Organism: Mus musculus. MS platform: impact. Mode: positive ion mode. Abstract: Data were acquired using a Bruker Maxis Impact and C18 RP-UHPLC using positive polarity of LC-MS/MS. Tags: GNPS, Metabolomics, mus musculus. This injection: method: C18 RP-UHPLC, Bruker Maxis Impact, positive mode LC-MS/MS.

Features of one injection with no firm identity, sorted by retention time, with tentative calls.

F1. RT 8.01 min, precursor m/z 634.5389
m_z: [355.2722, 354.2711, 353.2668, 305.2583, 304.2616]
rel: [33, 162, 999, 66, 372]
ion: [null, null, "C21H37O4+", null, "C20H34NO+"]
Call: Tentative composition C37H73NNaO5+. Another ion of the same compound would help confirm this. Confidence 0.77.

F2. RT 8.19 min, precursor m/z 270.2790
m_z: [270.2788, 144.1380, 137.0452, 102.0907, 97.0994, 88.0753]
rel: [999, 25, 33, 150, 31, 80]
ion: ["precursor", "C8H18NO+", null, "C5H12NO+", null, "C4H10NO+"]
Call: Ion C17H36NO+, likely [M+H]+ of C17H35NO; structure open. Confidence 0.90.
Ranked candidates for C17H35NO [M+H]+: Capsi-amide, CC(=O)NCCCCCCCCCCCCC(C)C: 0.30 | Heptadecanamide, CCCCCCCCCCCCCCCCC(N)=O: 0.15 | N-Methyl hexadecanamide, CCCCCCCCCCCCCCCC(=O)NC: 0.04 | none of these: 0.51

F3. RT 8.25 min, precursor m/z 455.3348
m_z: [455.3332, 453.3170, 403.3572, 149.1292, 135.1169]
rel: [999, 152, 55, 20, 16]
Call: Tentative composition C24H48NaO6+.

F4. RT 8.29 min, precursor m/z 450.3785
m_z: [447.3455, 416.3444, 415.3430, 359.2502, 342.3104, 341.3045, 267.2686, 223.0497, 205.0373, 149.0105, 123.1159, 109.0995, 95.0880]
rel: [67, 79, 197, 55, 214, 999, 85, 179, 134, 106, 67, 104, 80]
ion: [null, null, null, null, null, "C21H41O3+", null, null, null, null, "C9H15+", null, null]
Call: Tentative composition C24H52NO6+. Another ion of the same compound would help confirm this. Confidence 0.88.

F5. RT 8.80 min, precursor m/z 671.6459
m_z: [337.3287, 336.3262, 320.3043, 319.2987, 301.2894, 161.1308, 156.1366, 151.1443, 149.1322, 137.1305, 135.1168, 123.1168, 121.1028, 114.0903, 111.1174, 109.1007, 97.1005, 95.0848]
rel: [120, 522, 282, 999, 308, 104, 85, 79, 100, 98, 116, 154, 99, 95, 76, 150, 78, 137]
ion: [null, "C22H42NO+", null, "C22H39O+", null, null, null, null, "C11H17+", null, "C10H15+", "C9H15+", null, "C6H12NO+", "C8H15+", "C8H13+", "C7H13+", "C7H11+"]
Call: Tentative composition C44H83N2O2+. Another ion of the same compound would help confirm this. Confidence 0.69.

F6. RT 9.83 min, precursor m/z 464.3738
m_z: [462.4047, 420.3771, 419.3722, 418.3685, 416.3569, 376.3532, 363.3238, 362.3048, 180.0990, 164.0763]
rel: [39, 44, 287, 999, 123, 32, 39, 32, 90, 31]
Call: Tentative composition C28H50NO4+.

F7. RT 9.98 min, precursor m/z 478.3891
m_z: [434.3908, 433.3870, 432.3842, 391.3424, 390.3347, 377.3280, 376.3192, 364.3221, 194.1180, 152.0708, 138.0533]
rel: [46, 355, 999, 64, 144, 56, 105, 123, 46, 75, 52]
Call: Ion formula C29H52NO4+; adduct and structure open.

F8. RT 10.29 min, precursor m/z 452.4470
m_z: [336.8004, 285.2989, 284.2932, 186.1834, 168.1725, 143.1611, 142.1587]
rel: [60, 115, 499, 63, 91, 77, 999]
ion: [null, null, "C18H38NO+", null, null, null, "C9H20N+"]
Call: Tentative composition C29H58NO2+. Confidence 0.70.

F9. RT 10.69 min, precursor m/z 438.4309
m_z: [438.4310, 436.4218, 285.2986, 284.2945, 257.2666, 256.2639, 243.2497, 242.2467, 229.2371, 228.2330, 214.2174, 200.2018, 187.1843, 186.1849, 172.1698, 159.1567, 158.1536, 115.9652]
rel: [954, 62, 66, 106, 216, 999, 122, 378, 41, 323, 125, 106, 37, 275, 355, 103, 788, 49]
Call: Tentative composition C28H56NO2+.

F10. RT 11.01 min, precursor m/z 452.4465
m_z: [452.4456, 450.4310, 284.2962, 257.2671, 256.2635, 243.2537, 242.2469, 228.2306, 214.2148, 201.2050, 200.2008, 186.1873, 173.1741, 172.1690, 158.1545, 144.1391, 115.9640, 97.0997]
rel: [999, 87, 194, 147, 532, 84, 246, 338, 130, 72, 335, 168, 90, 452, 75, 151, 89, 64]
ion: ["precursor", null, null, null, "C16H34NO+", null, "C15H32NO+", "C14H30NO+", null, null, "C12H26NO+", null, null, "C10H22NO+", null, null, null, null]
Call: Tentative composition C29H58NO2+. Confidence 0.75.
